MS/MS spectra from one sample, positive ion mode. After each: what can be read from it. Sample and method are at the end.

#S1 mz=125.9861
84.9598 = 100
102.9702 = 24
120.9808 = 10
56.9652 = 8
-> Probably not a sample metabolite as such: calcium adduct ion, CaC3H4NO2+. Eluted at 3.0 min.

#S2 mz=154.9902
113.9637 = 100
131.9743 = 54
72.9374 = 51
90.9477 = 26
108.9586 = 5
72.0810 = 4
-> Likely inorganic or metal-containing ion. Eluted at 2.6 min.

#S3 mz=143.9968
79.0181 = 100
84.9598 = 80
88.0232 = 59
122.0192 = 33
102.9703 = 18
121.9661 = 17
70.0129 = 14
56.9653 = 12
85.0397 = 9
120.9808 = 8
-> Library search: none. No confident formula. Fragments with one fitting formula: 79.0181 C5H3O+. Eluted at 2.6 min.

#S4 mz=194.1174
194.1175 = 100 precursor
135.0440 = 50 C8H7O2+ (C3H9N lost)
58.0656 = 17 C3H8N+ (C8H8O2 lost)
89.0596 = 3
107.0491 = 3 C7H7O+ (C4H9NO lost)
147.1170 = 2
136.0479 = 2
133.1013 = 2
91.0544 = 2
-> Ion C11H16NO2+, likely [M]+ of C11H16NO2; structure open. Eluted at 3.0 min.
Ranked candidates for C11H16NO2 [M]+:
  (4-carboxyphenyl)methyl-trimethylazanium, C[N+](C)(C)Cc1ccc(C(=O)O)cc1: 57%
  (3-carboxyphenyl)methyl-trimethylazanium, C[N+](C)(C)Cc1cccc(C(=O)O)c1: 6%
  not listed: 37%

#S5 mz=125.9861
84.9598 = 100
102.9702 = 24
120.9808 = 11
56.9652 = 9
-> Probably not a sample metabolite as such: calcium adduct ion, CaC3H4NO2+. Eluted at 2.7 min.

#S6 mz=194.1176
194.1176 = 100 precursor
135.0441 = 52 C8H7O2+ (C3H9N lost)
58.0656 = 17 C3H8N+ (C8H8O2 lost)
89.0597 = 6
107.0492 = 2 C7H7O+ (C4H9NO lost)
177.0914 = 2 C11H13O2+ (NH3 lost)
136.0474 = 2
133.0863 = 2
105.0697 = 2
-> Ion C11H16NO2+, likely [M]+ of C11H16NO2; structure open. Eluted at 2.3 min.
Ranked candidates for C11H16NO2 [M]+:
  (4-carboxyphenyl)methyl-trimethylazanium, C[N+](C)(C)Cc1ccc(C(=O)O)cc1: 57%
  (3-carboxyphenyl)methyl-trimethylazanium, C[N+](C)(C)Cc1cccc(C(=O)O)c1: 6%
  not listed: 37%

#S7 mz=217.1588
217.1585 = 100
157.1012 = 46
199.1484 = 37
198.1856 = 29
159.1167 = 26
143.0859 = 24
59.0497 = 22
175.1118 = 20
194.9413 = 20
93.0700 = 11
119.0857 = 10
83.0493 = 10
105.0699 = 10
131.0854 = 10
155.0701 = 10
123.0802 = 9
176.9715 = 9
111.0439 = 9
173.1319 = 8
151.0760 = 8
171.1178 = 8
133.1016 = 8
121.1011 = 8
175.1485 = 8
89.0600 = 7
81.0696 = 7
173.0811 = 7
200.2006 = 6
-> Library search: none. No confident formula. Precursor loses H2O to 199.1484, C2H2O to 175.1485, C3H6 to 175.1118, C2H6O to 171.1178. Fragments with one fitting formula: 173.1319 C13H17+, 171.1178 C13H15+, 159.1167 C12H15+, 157.1012 C12H13+, 143.0859 C11H11+, 133.1016 C10H13+, 131.0854 C10H11+, 121.1011 C9H13+, 119.0857 C9H11+, 105.0699 C8H9+, 93.0700 C7H9+, 83.0493 C5H7O+, 81.0696 C6H9+, 59.0497 C3H7O+. Eluted at 2.5 min.

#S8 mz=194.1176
194.1176 = 100 precursor
135.0441 = 51 C8H7O2+ (C3H9N lost)
58.0656 = 16 C3H8N+ (C8H8O2 lost)
89.0597 = 5
153.0911 = 2 C9H13O2+ (C2H3N lost)
136.0478 = 2
107.0493 = 2
95.0491 = 2
-> Ion C11H16NO2+, likely [M]+ of C11H16NO2; structure open. Eluted at 2.5 min.
Ranked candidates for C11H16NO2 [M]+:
  (4-carboxyphenyl)methyl-trimethylazanium, C[N+](C)(C)Cc1ccc(C(=O)O)cc1: 57%
  (3-carboxyphenyl)methyl-trimethylazanium, C[N+](C)(C)Cc1cccc(C(=O)O)c1: 6%
  not listed: 37%

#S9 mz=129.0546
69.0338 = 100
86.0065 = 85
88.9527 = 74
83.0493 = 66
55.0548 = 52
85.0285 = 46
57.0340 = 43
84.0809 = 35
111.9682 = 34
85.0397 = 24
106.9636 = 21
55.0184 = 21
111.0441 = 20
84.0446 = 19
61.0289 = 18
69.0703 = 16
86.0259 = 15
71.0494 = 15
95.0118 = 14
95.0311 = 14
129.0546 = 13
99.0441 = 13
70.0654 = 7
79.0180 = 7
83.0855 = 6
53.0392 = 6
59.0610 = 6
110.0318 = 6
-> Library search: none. No confident formula. Precursor loses H2O to 111.0441, CH2O2 to 83.0493, C2H4O2 to 69.0338, C2H2O3 to 55.0548. Fragments with one fitting formula: 85.0397 C3H5N2O+, 85.0285 C4H5O2+, 84.0446 C4H6NO+, 83.0493 C5H7O+, 71.0494 C4H7O+, 69.0703 C5H9+, 69.0338 C4H5O+, 61.0289 C2H5O2+, 59.0610 C2H7N2+, 57.0340 C3H5O+, 55.0548 C4H7+, 55.0184 C3H3O+, 53.0392 C4H5+. Commonly read as 84.0446 (glutamate or glutamine fragment), though other structures fit. Eluted at 2.3 min.

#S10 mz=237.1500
237.1475 = 100 precursor
159.1170 = 35 C12H15+ (C2H6O3 lost)
177.1273 = 14 C12H17O+ (C2H4O2 lost)
181.0858 = 13 C10H13O3+ (C4H8 lost)
163.0754 = 11 C10H11O2+ (C4H10O lost)
142.1226 = 11
219.1380 = 10 C14H19O2+ (H2O lost)
131.0859 = 9 C10H11+ (C4H10O3 lost)
87.0440 = 6 C4H7O2+ (C10H14O lost)
135.0805 = 6 C9H11O+ (C5H10O2 lost)
136.0530 = 5
93.0698 = 5 C7H9+ (C7H12O3 lost)
133.1011 = 5 C10H13+ (C4H8O3 lost)
117.0697 = 5 C9H9+ (C5H12O3 lost)
81.0703 = 4 C6H9+ (C8H12O3 lost)
105.0699 = 4 C8H9+ (C6H12O3 lost)
119.0856 = 4 C9H11+ (C5H10O3 lost)
95.0856 = 4 C7H11+ (C7H10O3 lost)
109.1011 = 4 C8H13+ (C6H8O3 lost)
195.1161 = 4
137.0599 = 4 C8H9O2+ (C6H12O lost)
173.1314 = 4
121.0649 = 3 C8H9O+ (C6H12O2 lost)
109.0647 = 3 C7H9O+ (C7H12O2 lost)
83.0491 = 3 C5H7O+ (C9H14O2 lost)
91.0539 = 3 C7H7+ (C7H14O3 lost)
95.0490 = 3 C6H7O+ (C8H14O2 lost)
191.1424 = 3 C13H19O+ (CH2O2 lost)
-> Ion C14H21O3+, likely [M+H]+ of C14H20O3; structure open. Eluted at 2.9 min.

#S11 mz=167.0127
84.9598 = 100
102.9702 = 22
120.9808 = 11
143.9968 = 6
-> Likely inorganic or metal-containing ion. Eluted at 2.8 min.

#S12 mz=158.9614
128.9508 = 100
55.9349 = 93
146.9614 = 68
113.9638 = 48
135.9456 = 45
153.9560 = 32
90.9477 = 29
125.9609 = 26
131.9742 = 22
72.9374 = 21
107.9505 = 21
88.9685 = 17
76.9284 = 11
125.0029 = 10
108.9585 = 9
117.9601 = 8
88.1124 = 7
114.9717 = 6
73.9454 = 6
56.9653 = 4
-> Likely inorganic or metal-containing ion. Eluted at 2.4 min.

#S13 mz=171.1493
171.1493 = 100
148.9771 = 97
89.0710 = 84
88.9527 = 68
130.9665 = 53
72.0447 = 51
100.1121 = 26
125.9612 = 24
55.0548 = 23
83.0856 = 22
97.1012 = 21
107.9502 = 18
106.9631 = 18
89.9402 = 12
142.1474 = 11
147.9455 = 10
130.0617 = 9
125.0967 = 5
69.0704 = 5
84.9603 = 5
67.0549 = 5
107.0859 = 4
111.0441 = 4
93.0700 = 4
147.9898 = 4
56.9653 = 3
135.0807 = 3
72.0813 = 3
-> Ion C9H19N2O+, likely [M+H]+ of C9H18N2O; structure open. Eluted at 2.3 min.

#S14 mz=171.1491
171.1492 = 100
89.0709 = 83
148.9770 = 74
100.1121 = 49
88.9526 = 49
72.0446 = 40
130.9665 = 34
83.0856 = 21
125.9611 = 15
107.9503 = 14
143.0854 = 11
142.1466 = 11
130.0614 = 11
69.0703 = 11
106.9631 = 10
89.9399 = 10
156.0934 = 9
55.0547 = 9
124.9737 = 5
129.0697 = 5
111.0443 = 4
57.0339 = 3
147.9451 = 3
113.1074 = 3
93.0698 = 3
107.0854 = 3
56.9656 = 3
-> Ion C9H19N2O+, likely [M+H]+ of C9H18N2O; structure open. Eluted at 2.9 min.

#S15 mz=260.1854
161.0964 = 100 C11H13O+ (C2H13NO3 lost)
86.0967 = 85 C5H12N+ (C8H14O4 lost)
229.1582 = 83
172.9426 = 33
147.0808 = 30 C10H11O+ (C3H15NO3 lost)
237.9082 = 28
197.0117 = 24
149.0969 = 18 C10H13O+ (C3H13NO3 lost)
159.0807 = 18
56.9655 = 18
121.1013 = 17 C9H13+ (C4H13NO4 lost)
107.0493 = 15 C7H7O+ (C6H19NO3 lost)
129.1033 = 15
-> The ion is C13H26NO4+. A better scan would help confirm this. Eluted at 2.3 min.

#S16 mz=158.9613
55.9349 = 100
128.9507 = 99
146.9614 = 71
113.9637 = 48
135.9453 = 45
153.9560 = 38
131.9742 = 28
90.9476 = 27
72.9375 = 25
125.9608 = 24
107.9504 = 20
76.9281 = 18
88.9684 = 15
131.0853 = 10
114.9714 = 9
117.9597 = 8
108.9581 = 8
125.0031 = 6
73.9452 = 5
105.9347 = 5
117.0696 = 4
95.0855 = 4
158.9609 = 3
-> Likely inorganic or metal-containing ion. Eluted at 2.7 min.

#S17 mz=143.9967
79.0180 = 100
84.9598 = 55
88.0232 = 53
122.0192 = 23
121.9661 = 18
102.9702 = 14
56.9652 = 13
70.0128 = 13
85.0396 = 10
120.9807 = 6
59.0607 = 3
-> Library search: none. No confident formula. Fragments with one fitting formula: 79.0180 C5H3O+. Eluted at 2.7 min.

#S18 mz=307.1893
152.0377 = 100
109.1012 = 93 C8H13+ (C10H14O4 lost)
289.1789 = 92 C18H25O3+ (H2O lost)
307.1888 = 86 precursor
290.2111 = 80
151.0752 = 34 C9H11O2+ (C9H16O2 lost)
137.0597 = 32 C8H9O2+ (C10H18O2 lost)
81.0699 = 30 C6H9+
271.1690 = 28 C18H23O2+ (2 H2O lost)
93.0699 = 27 C7H9+
95.0857 = 25 C7H11+
109.0648 = 25 C7H9O+ (C11H18O3 lost)
101.0597 = 24 C5H9O2+
163.1119 = 22 C11H15O+ (C7H12O3 lost)
135.0802 = 21 C9H11O+ (C9H16O3 lost)
181.1223 = 19 C11H17O2+ (C7H10O2 lost)
74.0967 = 13
187.1111 = 12 C13H15O+ (C5H12O3 lost)
149.0964 = 12 C10H13O+ (C8H14O3 lost)
67.0544 = 12 C5H7+
131.0855 = 11 C10H11+ (C8H16O4 lost)
79.0542 = 10 C6H7+
147.1172 = 10 C11H15+ (C7H12O4 lost)
121.0645 = 10 C8H9O+ (C10H18O3 lost)
121.1012 = 9 C9H13+ (C9H14O4 lost)
91.0542 = 9 C7H7+
119.0856 = 9 C9H11+ (C9H16O4 lost)
161.0960 = 9 C11H13O+ (C7H14O3 lost)
-> Tentative composition C18H27O4+. Eluted at 2.8 min.

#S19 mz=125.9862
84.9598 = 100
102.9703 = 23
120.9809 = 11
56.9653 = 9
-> Probably not a sample metabolite as such: calcium adduct ion, CaC3H4NO2+. Eluted at 2.4 min.

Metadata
Source given for the study: environmental samples
Mass spectrometer: Q Exactive
Preparation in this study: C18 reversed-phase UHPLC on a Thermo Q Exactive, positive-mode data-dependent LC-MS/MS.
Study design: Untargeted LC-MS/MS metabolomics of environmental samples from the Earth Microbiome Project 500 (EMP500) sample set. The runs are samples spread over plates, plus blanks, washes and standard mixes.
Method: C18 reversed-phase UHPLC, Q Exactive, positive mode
Study: EMP 500 Metabolomics
Repository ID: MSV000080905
